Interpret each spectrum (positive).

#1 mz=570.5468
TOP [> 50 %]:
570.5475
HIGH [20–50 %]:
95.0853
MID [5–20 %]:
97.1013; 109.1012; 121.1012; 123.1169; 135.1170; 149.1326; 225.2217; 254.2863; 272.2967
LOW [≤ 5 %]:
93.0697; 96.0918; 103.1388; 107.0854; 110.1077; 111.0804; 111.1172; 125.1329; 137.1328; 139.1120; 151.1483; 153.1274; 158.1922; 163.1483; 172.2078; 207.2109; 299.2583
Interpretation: By mass alone: 163.1483 C12H19+, 153.1274 C10H17O+, 151.1483 C11H19+, 149.1326 C11H17+, 139.1120 C9H15O+, 137.1328 C10H17+, 135.1170 C10H15+, 125.1329 C9H17+, 123.1169 C9H15+, 121.1012 C9H13+, 111.1172 C8H15+, 111.0804 C7H11O+, 109.1012 C8H13+, 107.0854 C8H11+, 97.1013 C7H13+, 95.0853 C7H11+, 93.0697 C7H9+. Formula: undetermined. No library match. RT = 22.7 min

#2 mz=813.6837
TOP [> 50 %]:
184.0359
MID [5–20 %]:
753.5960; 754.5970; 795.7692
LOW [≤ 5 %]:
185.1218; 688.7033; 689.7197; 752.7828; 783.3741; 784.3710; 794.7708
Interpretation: Best ion formula, uncertain: C47H94N2O6P+. A better scan would help confirm this. RT = 22.8 min

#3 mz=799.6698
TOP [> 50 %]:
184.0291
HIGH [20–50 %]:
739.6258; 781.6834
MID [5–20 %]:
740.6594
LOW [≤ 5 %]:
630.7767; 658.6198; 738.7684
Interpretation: Tentatively the lipid SM 41:2;O2 (C46H91N2O6P, [M+H]+). A better scan would help confirm this. RT = 23.1 min.
Assigned peaks: 184.0291 C8H9O3P+•

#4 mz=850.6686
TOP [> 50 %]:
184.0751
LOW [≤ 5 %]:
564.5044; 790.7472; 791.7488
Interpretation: Likely the lipid PC O-42:5 (C50H92NO7P, [M+H]+). RT = 22.9 min.
Assigned peaks: 184.0751 C12H10NO+

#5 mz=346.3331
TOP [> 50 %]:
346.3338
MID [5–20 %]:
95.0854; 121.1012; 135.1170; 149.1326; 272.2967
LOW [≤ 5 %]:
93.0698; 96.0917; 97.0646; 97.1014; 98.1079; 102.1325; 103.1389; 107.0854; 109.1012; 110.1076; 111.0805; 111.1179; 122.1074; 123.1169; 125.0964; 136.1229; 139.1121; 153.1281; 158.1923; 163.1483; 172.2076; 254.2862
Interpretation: By mass alone: 139.1121 C9H15O+, 135.1170 C10H15+, 125.0964 C8H13O+, 123.1169 C9H15+, 121.1012 C9H13+, 111.0805 C7H11O+, 109.1012 C8H13+, 107.0854 C8H11+, 97.1014 C7H13+, 95.0854 C7H11+, 93.0698 C7H9+. Formula: undetermined. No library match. RT = 22.8 min

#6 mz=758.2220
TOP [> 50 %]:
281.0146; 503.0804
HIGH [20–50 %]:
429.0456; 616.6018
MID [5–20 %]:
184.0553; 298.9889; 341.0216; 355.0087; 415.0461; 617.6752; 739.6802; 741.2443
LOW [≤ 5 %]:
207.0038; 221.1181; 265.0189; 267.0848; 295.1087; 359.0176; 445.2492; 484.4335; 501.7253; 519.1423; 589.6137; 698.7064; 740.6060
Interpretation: Reads as siloxane background ion. A better scan would help confirm this. RT = 22.9 min

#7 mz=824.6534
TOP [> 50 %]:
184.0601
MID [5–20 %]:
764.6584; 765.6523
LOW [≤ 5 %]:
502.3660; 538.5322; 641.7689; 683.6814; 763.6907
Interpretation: Tentatively the lipid PC O-40:4 (C48H90NO7P, [M+H]+). A better scan would help confirm this. RT = 23.0 min.
Assigned peaks: 765.6523 C47H90O5P+ (CHNO2 lost); 184.0601 C8H10NO4+

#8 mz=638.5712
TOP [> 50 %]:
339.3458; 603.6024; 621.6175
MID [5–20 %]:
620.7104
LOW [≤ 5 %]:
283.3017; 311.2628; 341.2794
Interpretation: Best ion formula, uncertain: C39H76NO5+. A better scan would help confirm this. Much of the strong signal is not assigned to this ion. RT = 23.4 min

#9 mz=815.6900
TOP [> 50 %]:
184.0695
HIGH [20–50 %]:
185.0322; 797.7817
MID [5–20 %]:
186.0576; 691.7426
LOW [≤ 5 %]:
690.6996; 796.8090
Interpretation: Best ion formula, uncertain: C47H94N2O6P+. What was isolated is the M+2 isotope of that ion. RT = 23.0 min

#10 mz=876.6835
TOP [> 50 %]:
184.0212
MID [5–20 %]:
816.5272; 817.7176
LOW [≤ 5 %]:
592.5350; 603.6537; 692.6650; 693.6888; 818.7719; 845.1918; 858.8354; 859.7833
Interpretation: Best ion formula, uncertain: C52H95NO7P+. A better scan would help confirm this. Much of the strong signal is not assigned to this ion. RT = 23.3 min

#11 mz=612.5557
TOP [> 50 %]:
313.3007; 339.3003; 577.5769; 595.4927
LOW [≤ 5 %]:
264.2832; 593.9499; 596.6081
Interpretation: Best ion formula, uncertain: C37H74NO5+. Much of the strong signal is not assigned to this ion. RT = 23.4 min

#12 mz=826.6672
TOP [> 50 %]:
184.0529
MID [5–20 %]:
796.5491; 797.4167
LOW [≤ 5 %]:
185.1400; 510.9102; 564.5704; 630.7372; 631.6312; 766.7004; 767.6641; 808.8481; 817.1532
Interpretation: Tentatively the lipid PC O-40:3 (C48H92NO7P, [M+H]+). A better scan would help confirm this. RT = 23.1 min

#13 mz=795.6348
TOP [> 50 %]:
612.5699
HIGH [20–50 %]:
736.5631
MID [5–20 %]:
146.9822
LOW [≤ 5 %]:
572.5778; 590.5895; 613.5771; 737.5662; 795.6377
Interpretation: Ion C44H89N2NaO6P+, likely [M+Na]+ of C44H89N2O6P; structure open. Class: Sphingolipids. RT = 22.7 min.
Assigned peaks: 795.6377 C44H89N2NaO6P+ (precursor); 736.5631 C41H80NNaO6P+ (C3H9N lost); 146.9822 C2H5NaO4P+

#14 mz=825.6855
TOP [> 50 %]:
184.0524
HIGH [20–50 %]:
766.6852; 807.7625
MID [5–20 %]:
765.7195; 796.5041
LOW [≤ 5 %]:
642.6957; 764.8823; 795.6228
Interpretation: Likely the lipid SM 43:3;O2 (C48H93N2O6P, [M+H]+). A better scan would help confirm this. RT = 22.9 min.
Assigned peaks: 766.6852 C47H93NO4P+ (CHNO2 lost)

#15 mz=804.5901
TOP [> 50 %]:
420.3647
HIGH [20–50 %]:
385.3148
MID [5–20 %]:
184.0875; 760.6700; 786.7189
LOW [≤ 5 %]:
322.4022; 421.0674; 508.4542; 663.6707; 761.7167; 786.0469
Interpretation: The ion is C47H83NO7P+. A better scan would help confirm this. RT = 22.8 min

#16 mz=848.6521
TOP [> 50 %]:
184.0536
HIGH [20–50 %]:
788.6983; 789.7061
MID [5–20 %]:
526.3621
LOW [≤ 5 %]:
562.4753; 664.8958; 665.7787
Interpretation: The ion is C50H91NO7P+. A better scan would help confirm this. RT = 22.8 min

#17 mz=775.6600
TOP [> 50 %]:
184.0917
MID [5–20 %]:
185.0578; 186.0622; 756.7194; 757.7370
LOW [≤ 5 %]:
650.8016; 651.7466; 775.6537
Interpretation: Best ion formula, uncertain: C44H90N2O6P+. What was isolated is the M+2 isotope of that ion. RT = 22.7 min

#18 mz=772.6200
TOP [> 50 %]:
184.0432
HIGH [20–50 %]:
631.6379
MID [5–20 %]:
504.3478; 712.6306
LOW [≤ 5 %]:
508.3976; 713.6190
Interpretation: Best ion formula, uncertain: C44H87NO7P+. Class: Glycerophospholipids. A better scan would help confirm this. RT = 22.8 min.
Assigned peaks: 631.6379 C43H83O2+ (CH4NO5P lost)

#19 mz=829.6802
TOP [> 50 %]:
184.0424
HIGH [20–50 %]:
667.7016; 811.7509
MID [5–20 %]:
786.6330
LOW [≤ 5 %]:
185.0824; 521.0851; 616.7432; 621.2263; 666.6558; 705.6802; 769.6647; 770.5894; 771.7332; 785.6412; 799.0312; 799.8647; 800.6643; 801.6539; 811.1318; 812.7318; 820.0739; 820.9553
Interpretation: Best ion formula, uncertain: C47H94N2O7P+. A better scan would help confirm this. RT = 22.9 min

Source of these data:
Organism or sample type: Homo sapiens
MS platform: LTQ Velos ETD
Preparation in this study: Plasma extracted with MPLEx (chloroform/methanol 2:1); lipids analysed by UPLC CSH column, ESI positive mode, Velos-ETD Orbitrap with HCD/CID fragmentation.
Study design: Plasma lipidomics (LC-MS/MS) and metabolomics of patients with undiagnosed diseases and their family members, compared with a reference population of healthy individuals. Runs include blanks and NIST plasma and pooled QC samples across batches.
Method: LC-MS/MS lipidomics, positive mode
Clinical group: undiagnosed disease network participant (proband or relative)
Material: blood plasma
Dataset: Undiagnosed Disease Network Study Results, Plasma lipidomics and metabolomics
